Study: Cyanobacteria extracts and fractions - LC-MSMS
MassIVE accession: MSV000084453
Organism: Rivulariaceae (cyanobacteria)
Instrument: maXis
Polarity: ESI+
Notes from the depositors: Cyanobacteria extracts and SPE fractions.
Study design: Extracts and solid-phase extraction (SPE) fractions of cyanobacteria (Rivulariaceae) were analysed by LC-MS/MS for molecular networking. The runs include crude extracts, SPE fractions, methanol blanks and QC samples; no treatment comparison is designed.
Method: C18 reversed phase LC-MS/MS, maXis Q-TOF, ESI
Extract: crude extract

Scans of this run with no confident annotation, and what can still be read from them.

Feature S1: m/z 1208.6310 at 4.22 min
215.1019   2 | 215.1229   3 | 243.0978   6 | 391.1927   2 | 409.2090   2 | 412.2383   3 | 419.2230   2 | 498.0995   8 | 499.1027   2 | 500.0961   5 | 578.3195   3 | 1023.5239   14 | 1024.5275   8 | 1025.5385   3 | 1190.6053   1 (C61H85N9NaO14+ loss of H2O) | 1192.4989   3 | 1194.4941   3 | 1208.6304   100 (C61H87N9NaO15+ precursor)
ID: Ion formula probably C61H87N9NaO15+. Estimated probability 0.57.

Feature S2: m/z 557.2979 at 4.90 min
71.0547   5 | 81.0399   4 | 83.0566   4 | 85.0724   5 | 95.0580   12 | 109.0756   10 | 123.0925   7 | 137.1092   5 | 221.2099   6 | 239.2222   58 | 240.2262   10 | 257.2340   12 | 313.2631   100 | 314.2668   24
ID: Low-mass fragments fit 123.0925 C7H11N2+, 109.0756 C6H9N2+. No formula scored well. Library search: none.

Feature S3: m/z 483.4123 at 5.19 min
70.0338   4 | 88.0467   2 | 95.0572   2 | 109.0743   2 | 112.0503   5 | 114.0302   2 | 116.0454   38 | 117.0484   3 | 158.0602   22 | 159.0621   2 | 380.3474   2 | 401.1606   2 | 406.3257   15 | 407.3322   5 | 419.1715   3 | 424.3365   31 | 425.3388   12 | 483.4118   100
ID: Mass differences fit C3H9N to 424.3365. No formula scored well. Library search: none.

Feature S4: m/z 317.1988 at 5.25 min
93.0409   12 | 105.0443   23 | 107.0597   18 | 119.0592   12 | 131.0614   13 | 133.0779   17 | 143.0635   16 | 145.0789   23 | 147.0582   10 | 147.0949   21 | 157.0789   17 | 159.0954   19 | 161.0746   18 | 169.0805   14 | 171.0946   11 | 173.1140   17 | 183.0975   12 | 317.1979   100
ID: Low-mass fragments fit 105.0443 C6H5N2+. No formula scored well. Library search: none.

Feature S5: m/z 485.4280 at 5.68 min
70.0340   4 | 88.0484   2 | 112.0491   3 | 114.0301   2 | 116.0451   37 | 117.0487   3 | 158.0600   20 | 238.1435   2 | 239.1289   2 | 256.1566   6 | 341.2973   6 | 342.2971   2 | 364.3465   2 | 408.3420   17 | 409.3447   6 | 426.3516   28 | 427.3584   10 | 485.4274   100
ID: Mass differences fit C3H9N to 426.3516. Low-mass fragments fit 112.0491 C4H6N3O+. No formula scored well. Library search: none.

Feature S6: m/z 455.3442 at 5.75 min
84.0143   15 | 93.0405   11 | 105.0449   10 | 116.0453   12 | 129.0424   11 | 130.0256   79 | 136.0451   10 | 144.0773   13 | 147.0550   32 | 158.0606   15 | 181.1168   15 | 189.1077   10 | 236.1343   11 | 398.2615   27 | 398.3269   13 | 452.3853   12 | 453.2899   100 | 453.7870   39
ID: No formula scored well. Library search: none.

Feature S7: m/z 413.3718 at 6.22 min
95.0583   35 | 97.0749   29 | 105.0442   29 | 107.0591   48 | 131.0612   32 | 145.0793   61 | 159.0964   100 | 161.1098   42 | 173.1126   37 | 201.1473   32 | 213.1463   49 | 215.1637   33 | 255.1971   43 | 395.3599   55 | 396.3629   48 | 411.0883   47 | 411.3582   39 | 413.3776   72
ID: Mass differences fit H2O to 395.3599. No formula scored well. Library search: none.

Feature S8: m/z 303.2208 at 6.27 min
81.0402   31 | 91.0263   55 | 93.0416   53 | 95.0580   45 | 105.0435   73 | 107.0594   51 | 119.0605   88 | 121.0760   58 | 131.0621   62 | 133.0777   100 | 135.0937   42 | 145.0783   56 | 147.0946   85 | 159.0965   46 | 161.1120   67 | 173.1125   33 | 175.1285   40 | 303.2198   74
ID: No formula scored well. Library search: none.

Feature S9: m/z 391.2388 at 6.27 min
105.0438   5 (C6H5N2+) | 207.0150   3 | 223.0482   4 (C13H7N2O2+) | 225.0271   12 | 226.0279   2 | 227.0226   1 | 262.1668   1 | 299.0509   2 | 300.0527   2 | 349.1896   34 (C22H25N2O2+ loss of C3H6) | 350.1941   6 | 391.2386   100 (C25H31N2O2+ precursor)
ID: Ion formula probably C25H31N2O2+. Estimated probability 0.68.

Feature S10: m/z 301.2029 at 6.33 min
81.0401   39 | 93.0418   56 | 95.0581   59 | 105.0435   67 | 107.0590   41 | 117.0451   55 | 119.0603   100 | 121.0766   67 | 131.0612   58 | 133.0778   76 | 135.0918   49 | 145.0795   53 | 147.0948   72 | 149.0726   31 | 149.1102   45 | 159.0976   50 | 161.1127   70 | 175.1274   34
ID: No formula scored well. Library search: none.

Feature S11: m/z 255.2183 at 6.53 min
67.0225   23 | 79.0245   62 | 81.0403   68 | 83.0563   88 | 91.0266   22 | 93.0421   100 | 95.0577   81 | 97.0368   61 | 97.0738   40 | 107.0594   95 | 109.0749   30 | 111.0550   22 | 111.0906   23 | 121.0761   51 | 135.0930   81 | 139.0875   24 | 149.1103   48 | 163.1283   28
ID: Low-mass fragments fit 139.0875 C7H11N2O+, 111.0550 C5H7N2O+. No formula scored well. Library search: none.

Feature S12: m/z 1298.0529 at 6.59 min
407.4190   5 | 415.4244   23 | 416.4284   7 | 433.4355   55 | 434.4386   17 | 451.4469   26 (C30H59O2+) | 452.4496   9 | 469.4582   20 (C30H61O3+) | 470.4616   6 | 487.4690   100 (C30H63O4+) | 488.4723   31 | 489.4752   5 | 649.5265   8
ID: Ion formula probably C72H145O18+. This ion alone may not settle the call. Estimated probability 0.73.

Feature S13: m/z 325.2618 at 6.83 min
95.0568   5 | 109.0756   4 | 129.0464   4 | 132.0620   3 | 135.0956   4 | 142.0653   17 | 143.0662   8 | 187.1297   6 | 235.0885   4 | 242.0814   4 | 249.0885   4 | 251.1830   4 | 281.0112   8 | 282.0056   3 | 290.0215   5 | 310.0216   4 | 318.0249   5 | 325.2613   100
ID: Low-mass fragments fit 142.0653 C10H8N+, 109.0756 C6H9N2+. No formula scored well. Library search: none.

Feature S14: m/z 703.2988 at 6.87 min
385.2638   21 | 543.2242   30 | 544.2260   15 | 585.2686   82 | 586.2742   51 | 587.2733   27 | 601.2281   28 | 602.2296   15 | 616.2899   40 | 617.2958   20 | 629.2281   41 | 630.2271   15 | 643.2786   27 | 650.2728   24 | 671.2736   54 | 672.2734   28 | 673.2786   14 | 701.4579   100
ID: Mass differences fit CH2O to 673.2786, C3H2O3 to 617.2958. No formula scored well. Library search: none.

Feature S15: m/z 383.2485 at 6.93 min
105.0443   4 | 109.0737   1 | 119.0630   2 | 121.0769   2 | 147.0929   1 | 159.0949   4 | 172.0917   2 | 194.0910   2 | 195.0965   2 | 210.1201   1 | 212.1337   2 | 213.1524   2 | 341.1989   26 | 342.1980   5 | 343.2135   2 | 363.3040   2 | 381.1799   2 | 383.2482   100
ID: Mass differences fit C3H6 to 341.1989. Low-mass fragments fit 105.0443 C6H5N2+. No formula scored well. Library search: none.
